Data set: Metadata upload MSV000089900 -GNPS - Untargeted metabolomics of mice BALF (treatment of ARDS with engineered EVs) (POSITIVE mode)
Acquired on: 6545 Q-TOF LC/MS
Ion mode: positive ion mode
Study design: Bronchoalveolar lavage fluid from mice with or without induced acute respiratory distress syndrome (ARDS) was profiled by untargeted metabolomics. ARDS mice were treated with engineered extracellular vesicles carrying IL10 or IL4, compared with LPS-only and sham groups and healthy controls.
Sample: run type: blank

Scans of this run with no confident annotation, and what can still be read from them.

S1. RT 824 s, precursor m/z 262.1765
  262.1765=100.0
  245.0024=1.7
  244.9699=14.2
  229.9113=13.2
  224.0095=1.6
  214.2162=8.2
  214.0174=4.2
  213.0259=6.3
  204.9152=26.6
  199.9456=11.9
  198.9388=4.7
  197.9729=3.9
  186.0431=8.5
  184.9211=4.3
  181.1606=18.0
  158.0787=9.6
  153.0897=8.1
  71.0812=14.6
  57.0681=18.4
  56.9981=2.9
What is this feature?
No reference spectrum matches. No formula scored well.

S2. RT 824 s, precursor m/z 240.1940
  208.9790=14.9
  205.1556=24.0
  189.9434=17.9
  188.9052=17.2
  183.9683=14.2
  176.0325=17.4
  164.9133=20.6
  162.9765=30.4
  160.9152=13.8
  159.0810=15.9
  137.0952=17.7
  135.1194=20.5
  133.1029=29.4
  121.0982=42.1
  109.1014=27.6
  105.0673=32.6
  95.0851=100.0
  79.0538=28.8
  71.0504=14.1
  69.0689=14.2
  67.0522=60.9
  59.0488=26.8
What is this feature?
Ion formula probably C14H26NO2+. Some main peaks are unassigned, so the spectrum may be mixed.

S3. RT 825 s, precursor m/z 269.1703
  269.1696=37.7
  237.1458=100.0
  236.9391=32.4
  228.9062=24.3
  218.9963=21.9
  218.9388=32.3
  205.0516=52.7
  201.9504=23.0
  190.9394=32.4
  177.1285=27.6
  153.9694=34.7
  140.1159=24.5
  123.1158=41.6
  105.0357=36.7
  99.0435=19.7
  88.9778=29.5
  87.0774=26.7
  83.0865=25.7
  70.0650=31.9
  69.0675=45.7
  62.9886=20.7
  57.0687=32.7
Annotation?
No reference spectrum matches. No formula scored well.

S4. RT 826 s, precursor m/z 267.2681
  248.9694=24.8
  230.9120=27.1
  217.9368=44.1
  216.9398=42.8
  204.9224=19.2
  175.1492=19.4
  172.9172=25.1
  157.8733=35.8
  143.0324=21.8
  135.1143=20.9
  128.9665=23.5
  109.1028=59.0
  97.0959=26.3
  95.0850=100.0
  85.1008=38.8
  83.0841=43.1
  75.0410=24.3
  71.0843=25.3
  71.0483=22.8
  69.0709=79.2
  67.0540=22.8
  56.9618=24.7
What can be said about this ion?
Composition C18H35O+; not identified further. Some main peaks are unassigned, so the spectrum may be mixed.

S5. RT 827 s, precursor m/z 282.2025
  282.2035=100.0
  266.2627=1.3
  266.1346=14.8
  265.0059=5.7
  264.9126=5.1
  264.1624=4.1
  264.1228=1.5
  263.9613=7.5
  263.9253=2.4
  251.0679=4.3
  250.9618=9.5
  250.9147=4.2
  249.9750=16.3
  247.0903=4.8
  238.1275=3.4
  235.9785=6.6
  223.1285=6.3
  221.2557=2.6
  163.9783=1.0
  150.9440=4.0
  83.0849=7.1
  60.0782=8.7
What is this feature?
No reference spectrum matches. No formula scored well. Losses from the precursor: C3H9N to 223.1285.

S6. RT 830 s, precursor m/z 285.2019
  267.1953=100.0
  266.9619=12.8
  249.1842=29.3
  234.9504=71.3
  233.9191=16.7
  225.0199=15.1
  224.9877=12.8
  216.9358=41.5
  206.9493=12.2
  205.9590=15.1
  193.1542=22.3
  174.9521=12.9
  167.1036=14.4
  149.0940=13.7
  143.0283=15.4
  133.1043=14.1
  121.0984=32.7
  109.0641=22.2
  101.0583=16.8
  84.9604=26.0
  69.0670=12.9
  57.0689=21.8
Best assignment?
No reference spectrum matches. No formula scored well.

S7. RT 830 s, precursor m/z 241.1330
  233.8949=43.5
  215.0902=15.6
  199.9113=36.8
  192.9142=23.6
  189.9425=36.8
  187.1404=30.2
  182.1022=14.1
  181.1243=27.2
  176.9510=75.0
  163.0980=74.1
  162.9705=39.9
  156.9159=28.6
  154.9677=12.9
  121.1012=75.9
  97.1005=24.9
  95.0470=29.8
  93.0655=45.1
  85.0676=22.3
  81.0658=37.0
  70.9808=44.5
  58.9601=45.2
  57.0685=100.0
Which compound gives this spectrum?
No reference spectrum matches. No formula scored well.

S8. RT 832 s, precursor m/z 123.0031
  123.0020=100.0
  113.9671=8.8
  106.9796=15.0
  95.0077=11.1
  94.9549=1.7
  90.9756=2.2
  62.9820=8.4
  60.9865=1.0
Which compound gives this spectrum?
Likely inorganic or metal-containing ion. This scan alone may not settle the call. (p = 0.68)

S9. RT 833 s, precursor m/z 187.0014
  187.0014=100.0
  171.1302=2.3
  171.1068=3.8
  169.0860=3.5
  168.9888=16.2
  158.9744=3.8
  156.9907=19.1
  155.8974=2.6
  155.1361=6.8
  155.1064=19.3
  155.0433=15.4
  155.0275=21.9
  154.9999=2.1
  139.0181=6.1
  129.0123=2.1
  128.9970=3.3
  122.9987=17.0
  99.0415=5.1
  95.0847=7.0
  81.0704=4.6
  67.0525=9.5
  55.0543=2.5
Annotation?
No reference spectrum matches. No formula scored well. Losses from the precursor: CH2O to 156.9907.

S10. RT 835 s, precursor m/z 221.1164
  193.0952=4.8
  184.9034=5.6
  163.0731=46.9
  161.0960=17.9 C11H13O+
  156.9745=7.1
  146.9316=4.2
  145.0624=6.6
  144.9785=5.9
  123.0812=7.2 C8H11O+
  121.0666=8.5 C8H9O+
  118.0766=5.5
  114.9591=5.4
  109.0985=12.8
  105.0692=6.0 C8H9+
  105.0329=100.0 C7H5O+
  95.0870=6.0 C7H11+
  90.9748=4.7
Identity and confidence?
Ion formula probably C13H17O3+. This scan alone may not settle the call. (p = 0.82)

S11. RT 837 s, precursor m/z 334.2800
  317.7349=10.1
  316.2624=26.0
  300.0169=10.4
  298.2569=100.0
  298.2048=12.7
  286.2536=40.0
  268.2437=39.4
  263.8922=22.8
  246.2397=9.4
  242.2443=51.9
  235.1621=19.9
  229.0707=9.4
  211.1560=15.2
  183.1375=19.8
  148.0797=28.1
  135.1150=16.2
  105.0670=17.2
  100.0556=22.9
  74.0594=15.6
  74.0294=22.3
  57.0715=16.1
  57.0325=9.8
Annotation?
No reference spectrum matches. No formula scored well. Losses from the precursor: 2 H2O to 298.2569.

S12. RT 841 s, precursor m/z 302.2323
  267.1946=100.0 C16H27O3+
  252.9677=10.3
  252.9045=7.1
  249.1838=32.2 C16H25O2+
  242.8714=6.6
  239.1990=61.4 C15H27O2+
  238.9689=6.9
  221.1890=8.2 C15H25O+
  213.1660=11.1 C16H21+
  203.1801=17.3 C15H23+
  185.1080=7.4
  178.9985=6.6
  149.1311=7.7 C11H17+
  147.1164=7.9 C11H15+
  137.0976=9.1 C9H13O+
  133.1000=6.5 C10H13+
  113.0930=7.1
  111.0808=6.5 C7H11O+
  107.0837=6.5 C8H11+
  97.1001=7.2 C7H13+
  91.0543=10.2 C7H7+
  71.0492=6.4 C4H7O+
Best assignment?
Ion formula probably C16H32NO4+. (p = 0.82)

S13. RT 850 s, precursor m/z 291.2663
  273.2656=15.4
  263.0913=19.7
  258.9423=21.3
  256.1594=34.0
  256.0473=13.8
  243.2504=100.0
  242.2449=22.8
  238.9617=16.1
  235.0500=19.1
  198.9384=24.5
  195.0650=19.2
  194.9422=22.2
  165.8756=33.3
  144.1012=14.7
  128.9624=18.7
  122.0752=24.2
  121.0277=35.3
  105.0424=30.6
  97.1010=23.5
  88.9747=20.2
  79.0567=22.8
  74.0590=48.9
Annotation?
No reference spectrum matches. No formula scored well.

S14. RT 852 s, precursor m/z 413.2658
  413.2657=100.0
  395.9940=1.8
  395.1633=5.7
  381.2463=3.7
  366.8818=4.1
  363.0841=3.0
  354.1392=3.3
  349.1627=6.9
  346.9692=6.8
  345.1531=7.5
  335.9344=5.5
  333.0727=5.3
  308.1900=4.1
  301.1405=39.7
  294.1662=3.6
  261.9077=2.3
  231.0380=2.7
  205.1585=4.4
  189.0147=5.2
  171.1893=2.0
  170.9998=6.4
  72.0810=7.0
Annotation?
[M+Na]+ of C24H38O4; a weak lead is Diisooctyl phthalate, CC(C)CCCCCOC(=O)c1ccccc1C(=O)OCCCCCC(C)C or something close to it.

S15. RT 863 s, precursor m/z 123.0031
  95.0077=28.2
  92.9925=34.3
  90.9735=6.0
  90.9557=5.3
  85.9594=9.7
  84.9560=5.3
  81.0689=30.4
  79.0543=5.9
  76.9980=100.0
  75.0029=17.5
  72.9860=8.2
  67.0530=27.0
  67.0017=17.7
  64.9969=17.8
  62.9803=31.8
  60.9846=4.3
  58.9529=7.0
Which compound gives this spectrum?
Likely inorganic or metal-containing ion. This scan alone may not settle the call. (p = 0.66)
